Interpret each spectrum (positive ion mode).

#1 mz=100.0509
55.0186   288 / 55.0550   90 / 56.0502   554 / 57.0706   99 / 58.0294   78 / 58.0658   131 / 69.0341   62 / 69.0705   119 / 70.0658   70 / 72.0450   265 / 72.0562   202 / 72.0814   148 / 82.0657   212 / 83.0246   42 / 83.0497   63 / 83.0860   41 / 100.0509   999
Best ion formula, uncertain: C3H6N3O+. It comes off at 7.8 min.

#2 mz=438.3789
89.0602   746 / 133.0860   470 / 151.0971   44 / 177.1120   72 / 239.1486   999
Ion C23H52NO6+, likely [M+NH4]+ of C23H48O6; structure open. Likely class: Organooxygen compounds. It comes off at 7.6 min.
Chance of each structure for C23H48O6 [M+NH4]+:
- 2-[2-[2-[2-(2-tridecoxyethoxy)ethoxy]ethoxy]ethoxy]ethanol, CCCCCCCCCCCCCOCCOCCOCCOCCOCCO 0.20
- CCCCCCCCCCCC(C)OCCOCCOCCOCCOCCO (in silico) 0.11
- none of these 0.69
Assigned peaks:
- 239.1486: C10H23O6+
- 151.0971: C6H15O4+

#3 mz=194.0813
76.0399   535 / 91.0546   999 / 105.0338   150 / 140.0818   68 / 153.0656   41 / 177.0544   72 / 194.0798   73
Tentatively Phenylacetylglycine, O=C(O)CNC(=O)Cc1ccccc1 or a related isomer (C10H11NO3, [M+H]+). It comes off at 7.8 min.
Chance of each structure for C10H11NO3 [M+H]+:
- Phenylacetylglycine, O=C(O)CNC(=O)Cc1ccccc1 0.36
- none of these 0.64
Assigned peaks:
- 194.0798: precursor
- 177.0544: C10H9O3+ (loss of NH3)
- 105.0338: C7H5O+ (loss of C3H7NO2)
- 91.0546: C7H7+
- 76.0399: C2H6NO2+

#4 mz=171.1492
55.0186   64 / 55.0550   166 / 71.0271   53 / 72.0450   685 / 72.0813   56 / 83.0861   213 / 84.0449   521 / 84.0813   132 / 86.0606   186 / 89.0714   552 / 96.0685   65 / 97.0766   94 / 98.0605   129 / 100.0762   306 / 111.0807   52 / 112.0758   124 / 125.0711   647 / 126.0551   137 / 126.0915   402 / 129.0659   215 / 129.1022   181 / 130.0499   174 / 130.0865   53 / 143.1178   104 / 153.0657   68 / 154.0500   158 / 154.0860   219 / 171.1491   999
Ion C9H19N2O+, likely [M+H]+ of C9H18N2O; structure open. It comes off at 7.3 min.
Chance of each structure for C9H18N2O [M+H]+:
- 3-Cyclohexyl-1,1-dimethylurea, CN(C)C(=O)NC1CCCCC1 0.05
- N-(5-aminopentyl)but-2-enamide, CC=CC(=O)NCCCCCN (in silico) 0.05
- none of these 0.90
Assigned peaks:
- 171.1491: precursor
- 143.1178: C7H15N2O+ (loss of C2H4)
- 129.1022: C6H13N2O+ (loss of C3H6)
- 126.0915: C7H12NO+ (loss of C2H7N)
- 112.0758: C6H10NO+ (loss of C3H9N)
- 111.0807: C7H11O+ (loss of C2H8N2)
- 100.0762: C5H10NO+ (loss of C4H9N)
- 98.0605: C5H8NO+ (loss of C4H11N)
- 97.0766: C5H9N2+ (loss of C4H10O)
- 89.0714: C3H9N2O+ (loss of C6H10)
- 86.0606: C4H8NO+ (loss of C5H11N)
- 84.0813: C5H10N+ (loss of C4H9NO)
- 84.0449: C4H6NO+ (loss of C5H13N)
- 83.0861: C6H11+ (loss of C3H8N2O)
- 72.0813: C4H10N+ (loss of C5H9NO)
- 72.0450: C3H6NO+ (loss of C6H13N)
- 55.0550: C4H7+
- 55.0186: C3H3O+

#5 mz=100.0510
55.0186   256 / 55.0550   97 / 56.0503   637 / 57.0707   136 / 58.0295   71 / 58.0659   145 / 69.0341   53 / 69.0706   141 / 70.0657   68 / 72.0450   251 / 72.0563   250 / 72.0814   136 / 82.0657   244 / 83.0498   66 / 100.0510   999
Best ion formula, uncertain: C3H6N3O+. It comes off at 7.4 min.

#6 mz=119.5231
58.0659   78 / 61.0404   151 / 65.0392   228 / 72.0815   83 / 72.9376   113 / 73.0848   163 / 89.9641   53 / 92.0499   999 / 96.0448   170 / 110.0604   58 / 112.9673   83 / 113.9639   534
No formula scored well. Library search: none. It comes off at 7.8 min.

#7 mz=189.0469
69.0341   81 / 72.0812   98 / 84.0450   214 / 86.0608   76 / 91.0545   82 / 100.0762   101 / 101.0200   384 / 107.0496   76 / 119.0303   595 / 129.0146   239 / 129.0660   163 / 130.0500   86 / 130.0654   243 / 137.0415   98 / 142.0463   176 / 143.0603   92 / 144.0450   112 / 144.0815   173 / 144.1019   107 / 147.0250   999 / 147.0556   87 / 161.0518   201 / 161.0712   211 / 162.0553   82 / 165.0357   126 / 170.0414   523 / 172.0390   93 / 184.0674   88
Mass differences fit CO to 161.0518. Low-mass fragments fit 143.0603 C9H7N2+, 130.0654 C9H8N+, 130.0500 C5H8NO3+. No formula scored well. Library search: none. It comes off at 7.7 min.

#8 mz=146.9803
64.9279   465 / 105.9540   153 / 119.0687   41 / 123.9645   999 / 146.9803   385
Reads as inorganic or metal-containing ion. It comes off at 7.4 min.

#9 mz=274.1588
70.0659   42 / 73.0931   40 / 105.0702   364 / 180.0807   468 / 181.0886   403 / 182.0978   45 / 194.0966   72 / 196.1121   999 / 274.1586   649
Tentatively N-phenyl-2-(1-phenylethyl)aniline, CC(c1ccccc1)c1ccccc1Nc1ccccc1 (C20H19N, [M+H]+). Likely class: Benzene and substituted derivatives. It comes off at 7.5 min.
Chance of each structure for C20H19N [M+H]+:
- N-phenyl-2-(1-phenylethyl)aniline, CC(c1ccccc1)c1ccccc1Nc1ccccc1 0.68
- none of these 0.32
Assigned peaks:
- 274.1586: precursor
- 196.1121: C14H14N+ (loss of C6H6)
- 194.0966: C14H12N+ (loss of C6H8)
- 181.0886: C13H11N+•
- 180.0807: C13H10N+ (loss of C7H10)
- 105.0702: C8H9+
- 70.0659: C4H8N+

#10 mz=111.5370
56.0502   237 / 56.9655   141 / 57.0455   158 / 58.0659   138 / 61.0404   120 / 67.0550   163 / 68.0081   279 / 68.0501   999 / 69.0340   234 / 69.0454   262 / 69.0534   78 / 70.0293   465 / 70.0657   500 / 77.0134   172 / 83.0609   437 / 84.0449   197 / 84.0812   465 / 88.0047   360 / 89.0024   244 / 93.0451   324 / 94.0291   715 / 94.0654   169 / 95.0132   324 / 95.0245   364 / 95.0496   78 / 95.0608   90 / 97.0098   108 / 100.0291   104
No formula scored well. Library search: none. It comes off at 7.8 min.

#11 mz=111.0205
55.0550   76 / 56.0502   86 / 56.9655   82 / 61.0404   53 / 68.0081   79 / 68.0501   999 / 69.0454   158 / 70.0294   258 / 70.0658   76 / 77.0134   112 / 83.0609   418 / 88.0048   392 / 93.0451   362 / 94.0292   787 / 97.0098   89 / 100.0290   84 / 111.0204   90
No formula scored well. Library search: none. It comes off at 7.5 min.

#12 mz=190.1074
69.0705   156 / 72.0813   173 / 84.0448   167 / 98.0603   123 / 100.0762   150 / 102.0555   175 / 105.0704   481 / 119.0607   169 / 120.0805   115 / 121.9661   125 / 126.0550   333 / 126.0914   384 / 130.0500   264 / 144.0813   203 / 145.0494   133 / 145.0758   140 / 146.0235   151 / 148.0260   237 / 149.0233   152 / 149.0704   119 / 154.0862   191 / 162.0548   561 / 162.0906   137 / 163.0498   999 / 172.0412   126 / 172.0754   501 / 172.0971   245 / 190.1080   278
Best ion formula, uncertain: C8H16NO4+. It comes off at 7.5 min.

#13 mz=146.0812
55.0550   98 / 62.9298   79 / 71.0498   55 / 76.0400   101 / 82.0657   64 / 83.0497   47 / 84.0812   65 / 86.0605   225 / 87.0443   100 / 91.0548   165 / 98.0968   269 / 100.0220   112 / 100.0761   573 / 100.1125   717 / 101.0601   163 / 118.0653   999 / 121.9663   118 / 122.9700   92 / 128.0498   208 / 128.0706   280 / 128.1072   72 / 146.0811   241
Ion C6H12NO3+, likely [M+H]+ of C6H11NO3; structure open. It comes off at 7.5 min.

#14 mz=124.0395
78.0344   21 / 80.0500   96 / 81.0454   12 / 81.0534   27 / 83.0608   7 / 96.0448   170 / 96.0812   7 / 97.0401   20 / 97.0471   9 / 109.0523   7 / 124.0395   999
Likely nicotinic acid, O=C(O)c1cccnc1 (C6H5NO2, [M+H]+). Likely class: Pyridines and derivatives. It comes off at 7.6 min.
Chance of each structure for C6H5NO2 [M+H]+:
- nicotinic acid, O=C(O)c1cccnc1 0.87
- none of these 0.13
Assigned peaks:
- 124.0395: precursor
- 96.0448: C5H6NO+ (loss of CO)
- 80.0500: C5H6N+ (loss of CO2)
- 78.0344: C5H4N+ (loss of CH2O2)

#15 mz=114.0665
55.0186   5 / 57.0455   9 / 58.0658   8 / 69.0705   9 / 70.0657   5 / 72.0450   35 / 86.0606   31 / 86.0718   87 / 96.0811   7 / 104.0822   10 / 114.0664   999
Tentatively Creatinine, CN1CC(=O)NC1=N or a related isomer (C4H7N3O, [M+H]+). It comes off at 7.8 min.
Chance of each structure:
- Creatinine, CN1CC(=O)NC1=N as [M+H]+ 0.26
- Creatine, CN(CC(=O)O)C(=N)N as [M+H-H2O]+ 0.07
- none of these 0.67
Assigned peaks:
- 114.0664: precursor
- 86.0718: C3H8N3+ (loss of CO)
- 72.0450: C3H6NO+ (loss of CH2N2)
- 58.0658: C3H8N+ (loss of CN2O)
- 57.0455: C2H5N2+ (loss of C2H3NO)
- 55.0186: C3H3O+ (loss of CH5N3)

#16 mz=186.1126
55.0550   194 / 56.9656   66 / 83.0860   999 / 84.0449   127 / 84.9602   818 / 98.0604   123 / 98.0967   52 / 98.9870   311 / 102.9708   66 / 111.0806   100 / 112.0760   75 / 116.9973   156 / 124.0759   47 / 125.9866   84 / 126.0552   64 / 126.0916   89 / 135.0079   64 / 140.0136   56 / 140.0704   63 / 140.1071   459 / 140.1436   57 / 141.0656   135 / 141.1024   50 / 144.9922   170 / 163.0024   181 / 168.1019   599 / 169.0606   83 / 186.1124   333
Ion C9H16NO3+, likely [M+H]+ of C9H15NO3; structure open. Likely class: Carboxylic acids and derivatives. It comes off at 7.3 min.
Assigned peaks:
- 186.1124: precursor
- 168.1019: C9H14NO2+ (loss of H2O)
- 140.1071: C8H14NO+ (loss of CH2O2)
- 140.0704: C7H10NO2+ (loss of C2H6O)
- 126.0916: C7H12NO+ (loss of C2H4O2)
- 126.0552: C6H8NO2+ (loss of C3H8O)
- 124.0759: C7H10NO+ (loss of C2H6O2)
- 112.0760: C6H10NO+ (loss of C3H6O2)
- 111.0806: C7H11O+ (loss of C2H5NO2)
- 98.0967: C6H12N+ (loss of C3H4O3)
- 98.0604: C5H8NO+ (loss of C4H8O2)
- 84.0449: C4H6NO+
- 83.0860: C6H11+
- 55.0550: C4H7+

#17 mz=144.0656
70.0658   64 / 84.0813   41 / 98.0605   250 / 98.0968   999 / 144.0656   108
Ion C6H10NO3+, likely [M+H]+ of C6H9NO3; structure open. Some main peaks are unassigned, so the spectrum may be mixed. It comes off at 7.7 min.

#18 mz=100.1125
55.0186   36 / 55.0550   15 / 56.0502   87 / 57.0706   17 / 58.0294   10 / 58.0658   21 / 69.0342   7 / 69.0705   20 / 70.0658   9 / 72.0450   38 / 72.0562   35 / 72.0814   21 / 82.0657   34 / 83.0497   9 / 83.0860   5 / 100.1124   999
Best ion formula, uncertain: C6H14N+. It comes off at 7.5 min.
Assigned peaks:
- 100.1124: precursor
- 83.0860: C6H11+ (loss of NH3)
- 72.0814: C4H10N+ (loss of C2H4)
- 70.0658: C4H8N+ (loss of C2H6)
- 69.0705: C5H9+ (loss of CH5N)
- 58.0658: C3H8N+ (loss of C3H6)
- 57.0706: C4H9+ (loss of C2H5N)
- 56.0502: C3H6N+ (loss of C3H8)
- 55.0550: C4H7+ (loss of C2H7N)

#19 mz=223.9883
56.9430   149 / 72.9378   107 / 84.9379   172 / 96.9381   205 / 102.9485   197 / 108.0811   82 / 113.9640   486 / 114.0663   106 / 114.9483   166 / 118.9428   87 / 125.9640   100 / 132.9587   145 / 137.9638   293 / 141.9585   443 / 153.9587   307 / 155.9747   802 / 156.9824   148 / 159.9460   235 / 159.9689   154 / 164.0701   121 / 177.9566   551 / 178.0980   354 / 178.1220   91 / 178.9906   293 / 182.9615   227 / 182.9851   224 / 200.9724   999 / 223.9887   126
Reads as inorganic or metal-containing ion. It comes off at 7.7 min.

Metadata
Acquired on: Q Exactive Plus
Run type: standard
Material: carnitine standard
Method: positive mode, Q Exactive Plus
Title: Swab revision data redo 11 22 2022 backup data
Keywords: mass spectrometry, Carnitine, Cyclobenzaprine, Hydroxybupropion, Phenylacetyl L-glutamine
MassIVE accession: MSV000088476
